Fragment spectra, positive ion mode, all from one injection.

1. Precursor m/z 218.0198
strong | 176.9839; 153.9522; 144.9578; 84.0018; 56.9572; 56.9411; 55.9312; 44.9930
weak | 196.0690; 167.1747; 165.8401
Likely inorganic or metal-containing ion. Elutes at 1733 s. Energy setting: 20.

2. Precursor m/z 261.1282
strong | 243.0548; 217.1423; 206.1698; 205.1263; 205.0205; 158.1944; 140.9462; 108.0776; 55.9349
The ion is C10H22NaO6+. This ion alone may not settle the call. Much of the strong signal is not assigned to this ion. Elutes at 1733 s. Energy setting: 20.

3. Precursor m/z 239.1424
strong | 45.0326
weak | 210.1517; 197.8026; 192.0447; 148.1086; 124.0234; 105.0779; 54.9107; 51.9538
Fragments with one fitting formula: 45.0326 C2H5O+. Tentative formulas, best first: C17H19O+ (score 0.82, explains 45%); C14H23OS+ (score 0.08, explains 45%). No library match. Elutes at 1733 s. Energy setting: 20.

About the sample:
Sample origin: Homo sapiens
Acquired on: Bruker TIMS tof MS
Preparation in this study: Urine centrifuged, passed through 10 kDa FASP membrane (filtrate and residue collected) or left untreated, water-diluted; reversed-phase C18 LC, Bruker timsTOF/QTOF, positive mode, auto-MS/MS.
Sample: material: urine; extract: untreated raw urine; chromatography: Reversed phase; Bruker Intensity Solo 1.8 C18-2 (2.1 × 100 mm 1.8 μm 90 Å); sample source: Urine; factor: Metabolite peak Area
Dataset: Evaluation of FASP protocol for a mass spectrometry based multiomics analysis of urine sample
